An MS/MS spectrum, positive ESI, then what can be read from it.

add_spectrum(title="F1", charge="1+", precursor_mz=214.1076, mzs=[50.9756, 53.8932, 72.0816, 82.0658, 83.0498, 86.0971, 90.9413, 100.0761, 110.0605, 111.0445, 128.0707, 214.1069], intensities=[5, 5, 9, 11, 9, 14, 6, 17, 38, 33, 100, 19], label=["", "", "C4H10N+", "C5H8N+", "C5H7O+", "C5H12N+", "", "C5H10NO+", "C6H8NO+", "C6H7O2+", "C6H10NO2+", "C10H16NO4+ precursor"])
ID: Ion formula probably C10H16NO4+. Retention time: 2.1 min.

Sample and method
Source: Rattus norvegicus
Mass spectrometer: Q Exactive
Method: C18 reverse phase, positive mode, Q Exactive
Material: feces
Extract: methanol-water methanol-water (1:1)
Sleep: ad libitum
Time: time point 3
Latitude and longitude as deposited: 42.06 N, 87.67 W
Strain: Sprague Dawley
Treatment: prebiotic diet (GOS and polydextrose)
Title: ONR Primary - Stool and Plasma
Accession: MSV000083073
